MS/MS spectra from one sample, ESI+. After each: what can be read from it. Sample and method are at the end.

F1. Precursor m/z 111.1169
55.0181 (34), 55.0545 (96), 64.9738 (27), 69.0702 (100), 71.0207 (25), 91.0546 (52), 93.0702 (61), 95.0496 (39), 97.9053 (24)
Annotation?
Ion formula C8H15+; adduct and structure open. The spectrum may be mixed. Retention time: 465 s. Collision energy 35.

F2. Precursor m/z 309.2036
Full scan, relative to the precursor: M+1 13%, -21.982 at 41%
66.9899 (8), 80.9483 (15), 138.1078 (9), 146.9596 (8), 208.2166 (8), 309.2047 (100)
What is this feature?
Ion formula C16H30NaO4+; adduct and structure open. Another ion of the same compound would help confirm this. Retention time: 465 s. Collision energy 35.

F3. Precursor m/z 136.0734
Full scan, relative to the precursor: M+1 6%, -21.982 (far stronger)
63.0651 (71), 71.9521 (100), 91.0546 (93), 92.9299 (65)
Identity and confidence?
Ion formula C6H11NNaO+; adduct and structure open. Another ion of the same compound would help confirm this. Retention time: 465 s. Collision energy 35.

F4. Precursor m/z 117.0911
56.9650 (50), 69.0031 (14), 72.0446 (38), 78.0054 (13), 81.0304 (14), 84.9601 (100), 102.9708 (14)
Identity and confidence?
Likely formula C6H12O2 ([M+H]+, ion C6H13O2+). Some main peaks are unassigned, so the spectrum may be mixed. The spectrum may be mixed. Retention time: 465 s. Collision energy 35.

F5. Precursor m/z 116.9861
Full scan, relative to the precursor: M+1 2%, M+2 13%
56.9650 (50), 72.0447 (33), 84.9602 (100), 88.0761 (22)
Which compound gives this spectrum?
Likely inorganic or metal-containing ion. A better scan would help confirm this. Estimated probability 0.78. Retention time: 466 s. Collision energy 35.

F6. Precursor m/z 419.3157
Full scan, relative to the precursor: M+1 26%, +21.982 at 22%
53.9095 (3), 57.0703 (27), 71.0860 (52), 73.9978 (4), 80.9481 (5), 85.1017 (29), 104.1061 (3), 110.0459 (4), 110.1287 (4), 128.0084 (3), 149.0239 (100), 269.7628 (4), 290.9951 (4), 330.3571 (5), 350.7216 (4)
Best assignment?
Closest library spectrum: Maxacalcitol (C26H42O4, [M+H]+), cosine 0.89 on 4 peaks; too weak to name it. Formula candidates: C26H43O4+ (56% of fragment height). If right, neutral C26H42O4, [M+H]+. Assuming C26H43O4+: fragments: 149.0239 C8H5O3+, 85.1017 C6H13+, 71.0860 C5H11+, 57.0703 C4H9+. Retention time: 466 s. Collision energy 35.

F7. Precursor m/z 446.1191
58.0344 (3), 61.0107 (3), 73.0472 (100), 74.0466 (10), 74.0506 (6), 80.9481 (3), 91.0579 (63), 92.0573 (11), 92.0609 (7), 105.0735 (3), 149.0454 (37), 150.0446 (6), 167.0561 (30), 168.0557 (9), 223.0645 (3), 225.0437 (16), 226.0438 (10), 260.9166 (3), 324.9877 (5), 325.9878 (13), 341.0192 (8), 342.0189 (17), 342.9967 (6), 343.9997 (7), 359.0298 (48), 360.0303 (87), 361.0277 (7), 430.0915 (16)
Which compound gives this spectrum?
Likely siloxane background ion. Estimated probability 0.95. Retention time: 466 s. Collision energy 35.

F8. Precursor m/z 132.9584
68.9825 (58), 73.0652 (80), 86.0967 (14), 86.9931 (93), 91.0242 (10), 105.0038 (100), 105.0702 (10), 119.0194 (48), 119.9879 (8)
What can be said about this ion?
Not annotated. The spectrum may be mixed. Retention time: 466 s. Collision energy 35.

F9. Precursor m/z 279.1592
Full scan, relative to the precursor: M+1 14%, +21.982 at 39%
57.0703 (9, C4H9+), 59.0494 (2), 121.0291 (3), 149.0239 (100, C8H5O3+), 219.0578 (4)
Annotation?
Likely Dibutyl phthalate, CCCCOC(=O)c1ccccc1C(=O)OCCCC or a close isomer (C16H22O4, [M+H]+). Likely class: Benzene and substituted derivatives. Estimated probability 0.82. Retention time: 467 s. Collision energy 35.
Possible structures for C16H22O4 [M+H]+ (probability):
- 82% Dibutyl phthalate, CCCCOC(=O)c1ccccc1C(=O)OCCCC
- 6% Diisobutyl phthalate, CC(C)COC(=O)c1ccccc1C(=O)OCC(C)C
- 12% not listed

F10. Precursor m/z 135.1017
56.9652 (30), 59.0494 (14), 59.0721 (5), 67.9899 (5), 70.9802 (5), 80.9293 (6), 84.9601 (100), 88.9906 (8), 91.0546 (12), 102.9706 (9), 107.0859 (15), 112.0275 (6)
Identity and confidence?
Best ion formula, uncertain: C6H15O3+. Some main peaks are unassigned, so the spectrum may be mixed. The spectrum may be mixed. Retention time: 467 s. Collision energy 35.

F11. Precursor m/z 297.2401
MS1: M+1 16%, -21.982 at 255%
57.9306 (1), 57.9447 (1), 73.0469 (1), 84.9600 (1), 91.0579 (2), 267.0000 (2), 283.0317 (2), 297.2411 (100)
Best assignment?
Likely siloxane background ion. A better scan would help confirm this. Estimated probability 0.93. Retention time: 467 s. Collision energy 35.

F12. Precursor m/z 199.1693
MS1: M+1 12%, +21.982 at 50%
55.0546 (17, C4H7+), 57.0702 (2), 58.9428 (2), 67.0544 (2), 69.0703 (100, C5H9+), 71.0495 (3), 71.0857 (3), 74.0969 (12), 81.0702 (4), 83.0858 (8, C6H11+), 84.9599 (4), 88.9532 (3), 93.0702 (5, C7H9+), 95.0859 (2), 100.0758 (4), 104.9483 (6), 106.9640 (4), 107.0860 (3), 111.1174 (34, C8H15+ loss of C4H8O2)
Annotation?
Likely formula C12H22O2 ([M+H]+, ion C12H23O2+). Estimated probability 0.88. Retention time: 467 s. Collision energy 35.

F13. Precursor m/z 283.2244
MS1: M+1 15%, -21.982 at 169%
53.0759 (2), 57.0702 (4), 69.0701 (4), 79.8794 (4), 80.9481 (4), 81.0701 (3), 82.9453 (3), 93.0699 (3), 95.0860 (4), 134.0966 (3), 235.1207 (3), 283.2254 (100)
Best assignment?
Ion formula C15H32NaO3+; adduct and structure open. Another ion of the same compound would help confirm this. Retention time: 468 s. Collision energy 35.

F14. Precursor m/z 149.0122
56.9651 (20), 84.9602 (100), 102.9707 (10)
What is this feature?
Likely calcium adduct ion: CaC3H9O4+. Estimated probability 0.96. The spectrum may be mixed. Retention time: 468 s. Collision energy 35.

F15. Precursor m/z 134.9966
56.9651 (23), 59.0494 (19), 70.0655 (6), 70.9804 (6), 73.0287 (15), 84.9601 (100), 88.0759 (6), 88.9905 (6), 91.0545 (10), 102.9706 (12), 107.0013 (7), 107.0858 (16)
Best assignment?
Likely metal adduct ion. Estimated probability 0.85. The spectrum may be mixed. Retention time: 468 s. Collision energy 35.

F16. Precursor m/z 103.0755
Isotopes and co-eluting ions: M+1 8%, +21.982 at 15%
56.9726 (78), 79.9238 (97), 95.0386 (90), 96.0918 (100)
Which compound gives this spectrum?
Likely formula C5H10O2 ([M+H]+, ion C5H11O2+). Some main peaks are unassigned, so the spectrum may be mixed. Retention time: 468 s. Collision energy 35.

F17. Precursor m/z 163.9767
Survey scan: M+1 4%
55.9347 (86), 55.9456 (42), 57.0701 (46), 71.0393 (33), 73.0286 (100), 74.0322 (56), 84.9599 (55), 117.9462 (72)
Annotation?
Likely iron adduct ion: FeC3H8O4+. A better scan would help confirm this. Estimated probability 0.83. Retention time: 468 s. Collision energy 35.

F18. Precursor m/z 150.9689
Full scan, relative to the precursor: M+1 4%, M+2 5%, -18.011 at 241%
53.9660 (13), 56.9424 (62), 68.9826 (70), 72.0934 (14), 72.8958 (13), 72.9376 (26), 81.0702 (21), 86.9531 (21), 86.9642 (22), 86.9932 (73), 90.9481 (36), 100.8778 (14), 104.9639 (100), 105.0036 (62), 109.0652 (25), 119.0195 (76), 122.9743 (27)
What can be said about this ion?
Likely iron adduct ion: FeC2H7O4+. Estimated probability 0.97. Retention time: 468 s. Collision energy 35.

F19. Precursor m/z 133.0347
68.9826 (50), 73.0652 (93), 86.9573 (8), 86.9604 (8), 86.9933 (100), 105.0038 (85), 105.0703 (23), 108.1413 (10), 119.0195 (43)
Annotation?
Likely magnesium adduct ion: MgC3H9O4+. Estimated probability 0.97. The spectrum may be mixed. Retention time: 470 s. Collision energy 35.

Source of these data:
Species: Vibrio cholerae
MS platform: Thermo Fusion Orbitrap
Run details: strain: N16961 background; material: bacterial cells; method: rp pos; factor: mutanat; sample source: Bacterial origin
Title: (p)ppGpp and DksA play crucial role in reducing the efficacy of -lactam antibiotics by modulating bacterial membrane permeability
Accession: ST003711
